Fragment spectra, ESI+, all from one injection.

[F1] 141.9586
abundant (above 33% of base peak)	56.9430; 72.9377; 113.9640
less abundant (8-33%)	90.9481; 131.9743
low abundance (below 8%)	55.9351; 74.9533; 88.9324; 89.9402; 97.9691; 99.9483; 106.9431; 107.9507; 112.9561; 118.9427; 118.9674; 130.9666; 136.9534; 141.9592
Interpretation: Likely inorganic or metal-containing ion. Elutes at 3.5 min.

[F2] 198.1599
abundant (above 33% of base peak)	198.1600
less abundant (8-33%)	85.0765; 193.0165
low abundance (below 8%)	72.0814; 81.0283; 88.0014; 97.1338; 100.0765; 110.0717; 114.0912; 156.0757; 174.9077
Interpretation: Tentative composition C10H20N3O+. Elutes at 3.5 min.

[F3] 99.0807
abundant (above 33% of base peak)	81.0705 [C6H9+ (loss of H2O)]
less abundant (8-33%)	55.0550 [C4H7+ (loss of C2H4O)]; 56.9431; 57.9356; 57.9435; 79.0548; 99.0809 [C6H11O+ precursor]
low abundance (below 8%)	53.0393; 56.9655; 57.0342; 71.0499; 72.9378; 73.9383; 88.0046; 90.9481; 97.0100
Interpretation: C6H11O+; most likely C6H10O as [M+H]+. No structure assigned. Elutes at 3.5 min.
Chance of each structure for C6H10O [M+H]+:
Cyclohexanone, O=C1CCCCC1: 12%
3-methylcyclopentanone, CC1CCC(=O)C1: 8%
4-hexen-3-one, CC=CC(=O)CC: 7%
not listed: 73%

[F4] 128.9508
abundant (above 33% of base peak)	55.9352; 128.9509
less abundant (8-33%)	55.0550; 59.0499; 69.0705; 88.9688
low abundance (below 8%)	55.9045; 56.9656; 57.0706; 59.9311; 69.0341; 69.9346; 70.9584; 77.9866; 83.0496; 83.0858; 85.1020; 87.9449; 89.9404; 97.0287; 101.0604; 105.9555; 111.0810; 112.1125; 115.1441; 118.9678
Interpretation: Not annotated. Elutes at 3.5 min.

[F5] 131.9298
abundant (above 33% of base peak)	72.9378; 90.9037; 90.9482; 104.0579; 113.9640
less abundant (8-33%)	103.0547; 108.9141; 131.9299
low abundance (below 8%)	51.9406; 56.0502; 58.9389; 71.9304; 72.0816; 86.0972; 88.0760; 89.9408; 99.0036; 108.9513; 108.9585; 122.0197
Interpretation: Likely inorganic or metal-containing ion. Elutes at 3.6 min.

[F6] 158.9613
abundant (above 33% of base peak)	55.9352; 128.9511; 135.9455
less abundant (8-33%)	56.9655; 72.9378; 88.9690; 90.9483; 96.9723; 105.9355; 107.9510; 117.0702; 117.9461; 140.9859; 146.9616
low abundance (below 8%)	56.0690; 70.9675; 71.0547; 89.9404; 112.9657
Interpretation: Likely inorganic or metal-containing ion. Elutes at 3.6 min.

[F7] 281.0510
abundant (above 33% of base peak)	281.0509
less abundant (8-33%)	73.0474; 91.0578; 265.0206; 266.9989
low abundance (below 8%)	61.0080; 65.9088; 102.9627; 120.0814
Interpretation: Likely siloxane background ion. Elutes at 3.7 min.

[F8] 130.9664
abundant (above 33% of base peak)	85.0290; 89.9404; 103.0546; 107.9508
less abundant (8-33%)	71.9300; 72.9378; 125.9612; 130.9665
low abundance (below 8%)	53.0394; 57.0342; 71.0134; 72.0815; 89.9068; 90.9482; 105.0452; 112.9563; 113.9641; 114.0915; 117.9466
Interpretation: Probably not a sample metabolite as such: iron adduct ion, FeC2H5NO2+. Elutes at 3.7 min.

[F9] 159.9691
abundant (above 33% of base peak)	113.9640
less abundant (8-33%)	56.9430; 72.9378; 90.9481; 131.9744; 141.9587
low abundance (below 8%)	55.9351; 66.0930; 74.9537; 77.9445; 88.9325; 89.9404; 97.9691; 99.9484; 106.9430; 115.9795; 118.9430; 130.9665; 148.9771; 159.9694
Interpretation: Likely inorganic or metal-containing ion. Elutes at 3.7 min.

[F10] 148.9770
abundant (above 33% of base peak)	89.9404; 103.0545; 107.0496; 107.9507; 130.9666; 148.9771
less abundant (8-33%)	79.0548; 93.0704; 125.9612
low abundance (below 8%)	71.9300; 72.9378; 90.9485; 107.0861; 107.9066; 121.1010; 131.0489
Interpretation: Probably not a sample metabolite as such: iron adduct ion, FeC2H7NO3+. Elutes at 3.7 min.

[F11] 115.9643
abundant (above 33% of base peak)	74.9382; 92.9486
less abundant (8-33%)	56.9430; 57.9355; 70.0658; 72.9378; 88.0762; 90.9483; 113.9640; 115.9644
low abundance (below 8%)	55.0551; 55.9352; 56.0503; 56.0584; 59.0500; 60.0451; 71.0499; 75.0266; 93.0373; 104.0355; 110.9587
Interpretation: Probably not a sample metabolite as such: nickel adduct ion, NiC2H4NO+. Elutes at 3.7 min.

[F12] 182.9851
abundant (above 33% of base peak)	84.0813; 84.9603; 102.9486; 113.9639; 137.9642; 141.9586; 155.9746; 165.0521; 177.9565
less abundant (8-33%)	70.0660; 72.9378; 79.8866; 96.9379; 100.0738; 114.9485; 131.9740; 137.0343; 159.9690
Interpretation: Likely inorganic or metal-containing ion. Elutes at 3.8 min.

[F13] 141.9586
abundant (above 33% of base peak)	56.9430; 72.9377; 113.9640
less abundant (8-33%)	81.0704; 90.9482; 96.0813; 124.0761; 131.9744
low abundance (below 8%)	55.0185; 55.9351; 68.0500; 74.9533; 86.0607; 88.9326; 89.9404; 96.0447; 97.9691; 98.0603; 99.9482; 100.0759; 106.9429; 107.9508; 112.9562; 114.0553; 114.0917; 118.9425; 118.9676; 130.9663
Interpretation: Likely inorganic or metal-containing ion. Elutes at 3.9 min.

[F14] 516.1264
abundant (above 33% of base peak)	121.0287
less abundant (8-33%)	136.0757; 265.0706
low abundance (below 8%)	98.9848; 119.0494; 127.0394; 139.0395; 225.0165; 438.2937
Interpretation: Low-mass fragments fit 136.0757 C8H10NO+. Candidate ion formulas, none certain: C21H27NO12P+, score 0.50; C26H23NNaO9+, score 0.23. Elutes at 3.9 min.

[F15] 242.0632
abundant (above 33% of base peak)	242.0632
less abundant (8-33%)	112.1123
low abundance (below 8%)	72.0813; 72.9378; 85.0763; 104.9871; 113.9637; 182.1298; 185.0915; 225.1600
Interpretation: Ion formula C8H13NNaO6+; adduct and structure open. This ion alone may not settle the call. Elutes at 4.2 min.

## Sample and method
Source: Caenorhabditis elegans
Instrument: Q Exactive HF
Preparation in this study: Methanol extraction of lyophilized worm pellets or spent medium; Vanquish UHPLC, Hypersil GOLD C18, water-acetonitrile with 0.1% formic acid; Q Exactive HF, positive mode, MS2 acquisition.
Method: MS2 acquisition: top5
Material: worm body (endo-metabolome)
Genotype: wild type (N2)
Dataset: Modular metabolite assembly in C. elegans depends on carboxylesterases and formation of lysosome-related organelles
